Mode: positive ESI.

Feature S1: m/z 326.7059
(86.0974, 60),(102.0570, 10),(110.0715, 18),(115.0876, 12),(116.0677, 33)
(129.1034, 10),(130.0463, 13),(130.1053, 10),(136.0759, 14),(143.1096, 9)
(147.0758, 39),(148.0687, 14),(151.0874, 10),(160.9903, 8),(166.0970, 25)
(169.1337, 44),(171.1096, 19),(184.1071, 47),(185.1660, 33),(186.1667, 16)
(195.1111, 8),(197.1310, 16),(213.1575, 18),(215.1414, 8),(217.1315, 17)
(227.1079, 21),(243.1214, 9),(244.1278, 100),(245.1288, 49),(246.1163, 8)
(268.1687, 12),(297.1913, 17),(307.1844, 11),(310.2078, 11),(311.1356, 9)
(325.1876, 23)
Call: Fragments with one fitting formula: 115.0876 C5H11N2O+, 86.0974 C5H12N+. tR 2.5 min.

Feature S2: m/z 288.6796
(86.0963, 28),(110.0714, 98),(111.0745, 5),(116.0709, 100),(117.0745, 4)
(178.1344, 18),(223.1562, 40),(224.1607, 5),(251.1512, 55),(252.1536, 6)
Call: Fragments with one fitting formula: 86.0963 C5H12N+. tR 2.5 min.

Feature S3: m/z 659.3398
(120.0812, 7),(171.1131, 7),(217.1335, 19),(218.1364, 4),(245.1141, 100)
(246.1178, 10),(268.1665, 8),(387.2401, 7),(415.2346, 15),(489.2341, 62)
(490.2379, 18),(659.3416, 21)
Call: [M+H]+ of C32H46N6O9; probably CC(NC(=O)C(N)C(C)C)C(=O)N1CCCC1C(=O)NC(Cc1ccccc1)C(=O)N1CCCC1C(=O)NC(CCC(=O)O)C(=O)O or a near isomer. Class: Carboxylic acids and derivatives. tR 2.5 min.
Candidates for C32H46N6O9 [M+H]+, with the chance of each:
- CC(NC(=O)C(N)C(C)C)C(=O)N1CCCC1C(=O)NC(Cc1ccccc1)C(=O)N1CCCC1C(=O)NC(CCC(=O)O)C(=O)O: 79%
- other: 21%
Fragment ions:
- 659.3416 = precursor
- 268.1665 = C13H22N3O3+
- 217.1335 = C13H17N2O+
- 171.1131 = C8H15N2O2+
- 120.0812 = C8H10N+

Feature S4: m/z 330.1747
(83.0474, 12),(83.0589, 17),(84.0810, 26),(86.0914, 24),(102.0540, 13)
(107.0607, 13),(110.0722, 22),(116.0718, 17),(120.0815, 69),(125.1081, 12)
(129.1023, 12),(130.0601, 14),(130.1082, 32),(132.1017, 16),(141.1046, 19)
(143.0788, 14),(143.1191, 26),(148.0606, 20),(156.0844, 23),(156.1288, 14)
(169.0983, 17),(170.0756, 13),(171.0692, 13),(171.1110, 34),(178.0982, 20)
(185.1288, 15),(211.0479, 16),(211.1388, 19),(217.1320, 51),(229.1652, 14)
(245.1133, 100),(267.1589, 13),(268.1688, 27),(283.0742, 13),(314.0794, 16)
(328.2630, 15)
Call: Fragments with one fitting formula: 143.1191 C7H15N2O+, 125.1081 C7H13N2+, 120.0815 C8H10N+, 116.0718 C5H10NO2+, 102.0540 C4H8NO2+, 84.0810 C5H10N+. tR 2.5 min.

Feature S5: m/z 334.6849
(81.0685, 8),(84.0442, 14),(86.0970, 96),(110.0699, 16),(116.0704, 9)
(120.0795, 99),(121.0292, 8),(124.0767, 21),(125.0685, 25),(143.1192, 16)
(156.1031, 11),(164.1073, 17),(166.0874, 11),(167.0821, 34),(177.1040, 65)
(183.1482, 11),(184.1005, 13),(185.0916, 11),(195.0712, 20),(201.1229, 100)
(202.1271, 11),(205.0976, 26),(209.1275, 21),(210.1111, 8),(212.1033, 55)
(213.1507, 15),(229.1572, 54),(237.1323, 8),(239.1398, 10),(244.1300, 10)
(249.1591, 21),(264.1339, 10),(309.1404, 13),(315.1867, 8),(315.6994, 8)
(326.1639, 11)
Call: Fragments with one fitting formula: 124.0767 C7H10NO+, 116.0704 C5H10NO2+, 86.0970 C5H12N+, 84.0442 C4H6NO+. tR 2.6 min.

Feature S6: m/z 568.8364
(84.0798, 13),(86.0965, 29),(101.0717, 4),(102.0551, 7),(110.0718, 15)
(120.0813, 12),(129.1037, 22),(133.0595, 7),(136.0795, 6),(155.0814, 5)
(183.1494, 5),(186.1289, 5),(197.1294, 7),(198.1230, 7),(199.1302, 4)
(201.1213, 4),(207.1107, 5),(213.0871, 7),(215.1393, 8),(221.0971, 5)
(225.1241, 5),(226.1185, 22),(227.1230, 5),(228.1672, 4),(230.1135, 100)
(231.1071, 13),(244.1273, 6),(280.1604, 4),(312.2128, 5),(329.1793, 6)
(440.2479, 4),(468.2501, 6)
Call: Fragments with one fitting formula: 120.0813 C8H10N+, 102.0551 C4H8NO2+, 86.0965 C5H12N+, 84.0798 C5H10N+. tR 2.6 min.

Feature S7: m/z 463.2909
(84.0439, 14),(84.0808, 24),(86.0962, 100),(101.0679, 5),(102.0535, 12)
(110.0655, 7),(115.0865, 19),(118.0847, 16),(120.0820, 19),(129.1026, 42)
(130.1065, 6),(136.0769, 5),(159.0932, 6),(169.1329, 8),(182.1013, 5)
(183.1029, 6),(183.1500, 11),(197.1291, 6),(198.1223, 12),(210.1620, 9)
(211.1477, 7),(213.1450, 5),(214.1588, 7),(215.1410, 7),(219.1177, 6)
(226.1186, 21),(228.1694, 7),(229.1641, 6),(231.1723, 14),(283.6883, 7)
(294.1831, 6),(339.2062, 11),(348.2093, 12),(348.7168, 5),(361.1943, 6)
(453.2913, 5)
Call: Fragments with one fitting formula: 136.0769 C8H10NO+, 120.0820 C8H10N+, 115.0865 C5H11N2O+, 86.0962 C5H12N+, 84.0808 C5H10N+. Tentative formulas, best first: C24H39N4O5+, score 0.08. tR 2.6 min.

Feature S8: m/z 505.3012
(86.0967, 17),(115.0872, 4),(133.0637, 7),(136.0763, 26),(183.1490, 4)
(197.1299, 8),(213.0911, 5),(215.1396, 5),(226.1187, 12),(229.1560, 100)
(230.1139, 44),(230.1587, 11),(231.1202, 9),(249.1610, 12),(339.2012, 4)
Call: Likely formula C26H40N4O6 ([M+H]+, ion C26H41N4O6+). tR 2.6 min.
Fragment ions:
- 339.2012 = C16H27N4O4+
- 249.1610 = C14H21N2O2+
- 230.1139 = C9H16N3O4+
- 229.1560 = C11H21N2O3+
- 226.1187 = C10H16N3O3+
- 215.1396 = C10H19N2O3+
- 213.0911 = C14H13O2+
- 197.1299 = C10H17N2O2+
- 183.1490 = C10H19N2O+
- 136.0763 = C8H10NO+
- 115.0872 = C5H11N2O+
- 86.0967 = C5H12N+

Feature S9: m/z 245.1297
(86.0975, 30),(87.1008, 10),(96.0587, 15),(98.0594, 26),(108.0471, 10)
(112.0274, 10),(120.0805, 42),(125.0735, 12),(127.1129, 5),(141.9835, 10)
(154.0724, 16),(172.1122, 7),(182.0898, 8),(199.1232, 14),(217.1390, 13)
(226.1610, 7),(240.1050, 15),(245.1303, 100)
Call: Likely formula C14H16N2O2 ([M+H]+, ion C14H17N2O2+). Class: Carboxylic acids and derivatives. tR 2.6 min.
Candidates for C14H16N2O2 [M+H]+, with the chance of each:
- cyclo(L-Phe-D-Pro), O=C1NC(Cc2ccccc2)C(=O)N2CCCC12: 34%
- other: 66%
Fragment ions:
- 245.1303 = precursor
- 199.1232 = C13H15N2+ loss of CH2O2
- 172.1122 = C12H14N+ loss of C2H3NO2
- 120.0805 = C8H10N+
- 112.0274 = C4H4N2O2+•
- 98.0594 = C5H8NO+
- 86.0975 = C5H12N+

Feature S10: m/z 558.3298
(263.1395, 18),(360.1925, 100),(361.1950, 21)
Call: [M+H]+ of C29H43N5O6; probably CC(C)C(N)C(=O)NC(C(=O)N1CCCC1C(=O)N1CCCC1C(=O)NC(Cc1ccccc1)C(=O)O)C(C)C or a near isomer. Class: Polypeptides. tR 2.6 min.
Candidates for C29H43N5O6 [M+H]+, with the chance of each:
- CC(C)C(N)C(=O)NC(C(=O)N1CCCC1C(=O)N1CCCC1C(=O)NC(Cc1ccccc1)C(=O)O)C(C)C: 78%
- other: 22%
Fragment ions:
- 360.1925 = C19H26N3O4+
- 263.1395 = C14H19N2O3+

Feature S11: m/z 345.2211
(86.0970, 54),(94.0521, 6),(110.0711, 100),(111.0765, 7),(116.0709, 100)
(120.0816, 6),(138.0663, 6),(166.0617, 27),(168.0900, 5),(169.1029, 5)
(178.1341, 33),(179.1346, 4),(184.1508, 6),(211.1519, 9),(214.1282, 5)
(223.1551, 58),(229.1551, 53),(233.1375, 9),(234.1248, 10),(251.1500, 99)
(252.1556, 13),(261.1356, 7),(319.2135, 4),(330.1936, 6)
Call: Likely magnesium adduct ion: MgC13H34N2O5Na+. tR 2.6 min.

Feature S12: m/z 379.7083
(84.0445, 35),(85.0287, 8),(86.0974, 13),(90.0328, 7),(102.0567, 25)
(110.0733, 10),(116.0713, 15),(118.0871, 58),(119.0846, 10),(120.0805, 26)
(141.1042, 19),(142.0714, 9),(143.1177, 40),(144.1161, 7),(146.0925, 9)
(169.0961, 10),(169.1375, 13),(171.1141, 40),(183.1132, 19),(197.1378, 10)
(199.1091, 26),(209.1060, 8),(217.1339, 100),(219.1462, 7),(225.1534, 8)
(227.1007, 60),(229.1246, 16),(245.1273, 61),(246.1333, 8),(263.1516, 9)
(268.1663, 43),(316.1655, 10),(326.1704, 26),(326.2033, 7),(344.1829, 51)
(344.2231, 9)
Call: Fragments with one fitting formula: 120.0805 C8H10N+, 118.0871 C5H12NO2+, 116.0713 C5H10NO2+, 86.0974 C5H12N+, 85.0287 C4H5O2+, 84.0445 C4H6NO+. tR 2.7 min.

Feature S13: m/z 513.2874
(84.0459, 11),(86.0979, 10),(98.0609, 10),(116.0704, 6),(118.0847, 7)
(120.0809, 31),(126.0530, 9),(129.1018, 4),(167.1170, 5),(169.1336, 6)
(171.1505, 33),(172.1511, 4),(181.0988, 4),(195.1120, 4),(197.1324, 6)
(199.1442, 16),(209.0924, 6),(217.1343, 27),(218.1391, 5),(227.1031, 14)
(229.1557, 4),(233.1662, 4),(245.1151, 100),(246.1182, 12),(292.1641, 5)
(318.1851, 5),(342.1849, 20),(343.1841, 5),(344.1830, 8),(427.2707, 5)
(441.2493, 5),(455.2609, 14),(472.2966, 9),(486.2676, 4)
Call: Fragments with one fitting formula: 171.1505 C9H19N2O+, 120.0809 C8H10N+, 116.0704 C5H10NO2+, 98.0609 C5H8NO+. tR 2.7 min.

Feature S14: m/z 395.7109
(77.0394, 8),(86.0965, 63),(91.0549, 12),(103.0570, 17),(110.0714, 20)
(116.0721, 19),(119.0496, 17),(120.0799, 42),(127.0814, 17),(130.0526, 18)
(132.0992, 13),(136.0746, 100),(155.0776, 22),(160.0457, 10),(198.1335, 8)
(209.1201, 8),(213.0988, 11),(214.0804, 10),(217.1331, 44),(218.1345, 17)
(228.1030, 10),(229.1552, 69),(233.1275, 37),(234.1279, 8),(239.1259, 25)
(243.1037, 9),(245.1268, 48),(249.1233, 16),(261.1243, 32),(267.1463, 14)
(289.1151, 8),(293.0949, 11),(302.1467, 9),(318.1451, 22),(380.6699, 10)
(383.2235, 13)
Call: Fragments with one fitting formula: 91.0549 C7H7+, 86.0965 C5H12N+, 77.0394 C6H5+. tR 2.8 min.

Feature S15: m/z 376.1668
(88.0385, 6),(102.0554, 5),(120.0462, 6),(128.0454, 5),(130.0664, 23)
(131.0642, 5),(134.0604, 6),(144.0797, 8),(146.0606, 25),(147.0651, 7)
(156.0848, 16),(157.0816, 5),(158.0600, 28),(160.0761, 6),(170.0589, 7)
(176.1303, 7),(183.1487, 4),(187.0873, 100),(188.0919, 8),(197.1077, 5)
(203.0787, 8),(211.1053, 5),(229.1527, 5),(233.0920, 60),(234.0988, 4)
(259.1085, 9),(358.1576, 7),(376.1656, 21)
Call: Likely formula C22H21N3O3 ([M+H]+, ion C22H22N3O3+). tR 2.8 min.
Fragment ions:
- 376.1656 = precursor
- 358.1576 = C22H20N3O2+ loss of H2O
- 259.1085 = C14H15N2O3+
- 233.0920 = C12H13N2O3+
- 197.1077 = C13H13N2+
- 187.0873 = C11H11N2O+
- 170.0589 = C11H8NO+
- 160.0761 = C10H10NO+
- 158.0600 = C10H8NO+
- 146.0606 = C9H8NO+
- 144.0797 = C10H10N+
- 134.0604 = C8H8NO+
- 130.0664 = C9H8N+
- 128.0454 = C4H6N3O2+
- 102.0554 = C4H8NO2+
- 88.0385 = C3H6NO2+

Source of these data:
Organism listed for the study: Homo sapiens
Instrument: maXis
Run details: material: culture supernatant; strain: Fusobacterium nucleatum CTI-01; extract: SPE, 100% methanol elution; method: C18 reverse phase, positive ESI, maXis Impact HD; medium: reinforced clostridial medium; setting: anaerobic
Dataset: HMP cultures full set
